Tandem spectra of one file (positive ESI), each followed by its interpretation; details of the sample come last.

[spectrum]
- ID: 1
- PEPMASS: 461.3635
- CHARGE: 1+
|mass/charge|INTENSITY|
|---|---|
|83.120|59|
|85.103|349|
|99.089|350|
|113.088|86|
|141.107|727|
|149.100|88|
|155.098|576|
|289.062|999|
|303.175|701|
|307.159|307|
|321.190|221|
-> Best ion formula, uncertain: C29H49O4+. A better scan would help confirm this. Much of the strong signal is not assigned to this ion. Eluted at 989 s.

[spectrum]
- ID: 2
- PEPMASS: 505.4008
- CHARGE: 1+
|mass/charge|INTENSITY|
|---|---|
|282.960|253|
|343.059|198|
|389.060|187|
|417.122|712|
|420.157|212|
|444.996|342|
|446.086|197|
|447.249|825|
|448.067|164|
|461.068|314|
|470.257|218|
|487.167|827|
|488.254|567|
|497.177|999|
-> Best ion formula, uncertain: C30H53N2O4+. A better scan would help confirm this. Much of the strong signal is not assigned to this ion. Eluted at 997 s.

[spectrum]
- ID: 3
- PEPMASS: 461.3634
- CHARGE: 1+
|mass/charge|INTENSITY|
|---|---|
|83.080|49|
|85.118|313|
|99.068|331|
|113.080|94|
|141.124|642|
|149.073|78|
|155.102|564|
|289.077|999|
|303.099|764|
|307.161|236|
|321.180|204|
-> The ion is C29H49O4+. A better scan would help confirm this. Much of the strong signal is not assigned to this ion. Eluted at 1000 s.

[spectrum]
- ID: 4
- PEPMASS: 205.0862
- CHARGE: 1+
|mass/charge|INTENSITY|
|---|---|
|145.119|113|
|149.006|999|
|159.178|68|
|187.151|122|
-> Best ion formula, uncertain: C12H13O3+. A better scan would help confirm this. Much of the strong signal is not assigned to this ion. Eluted at 1003 s.

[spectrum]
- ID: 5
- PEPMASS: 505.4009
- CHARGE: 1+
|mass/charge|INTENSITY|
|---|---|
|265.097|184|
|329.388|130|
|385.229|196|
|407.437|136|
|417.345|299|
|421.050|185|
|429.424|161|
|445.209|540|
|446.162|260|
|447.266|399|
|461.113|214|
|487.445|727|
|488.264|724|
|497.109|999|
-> Best ion formula, uncertain: C30H53N2O4+. A better scan would help confirm this. Much of the strong signal is not assigned to this ion. Eluted at 1008 s.

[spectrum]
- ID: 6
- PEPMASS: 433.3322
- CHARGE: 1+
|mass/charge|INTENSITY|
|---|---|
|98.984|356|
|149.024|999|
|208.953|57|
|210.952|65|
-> Best ion formula, uncertain: C27H45O4+. Eluted at 1009 s.
Ranked candidates for C27H44O4 [M+H]+: 2-O-decyl 1-O-nonyl benzene-1,2-dicarboxylate, CCCCCCCCCCOC(=O)c1ccccc1C(=O)OCCCCCCCCC, p=16% | other, p=84%

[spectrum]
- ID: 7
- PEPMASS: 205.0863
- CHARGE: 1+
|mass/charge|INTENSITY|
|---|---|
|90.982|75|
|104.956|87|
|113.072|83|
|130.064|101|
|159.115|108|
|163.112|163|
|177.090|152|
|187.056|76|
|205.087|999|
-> The ion is C12H13O3+. A better scan would help confirm this. Eluted at 1012 s.

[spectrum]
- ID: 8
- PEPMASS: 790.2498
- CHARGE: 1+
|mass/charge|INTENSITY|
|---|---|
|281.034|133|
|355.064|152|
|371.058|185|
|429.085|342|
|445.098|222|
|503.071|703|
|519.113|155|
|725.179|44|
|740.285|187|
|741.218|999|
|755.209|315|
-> Reads as siloxane background ion. A better scan would help confirm this. Eluted at 1022 s.

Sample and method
Instrument: LTQ Velos ETD
Run type: blank
Method: LC-MS/MS lipidomics, positive mode
Data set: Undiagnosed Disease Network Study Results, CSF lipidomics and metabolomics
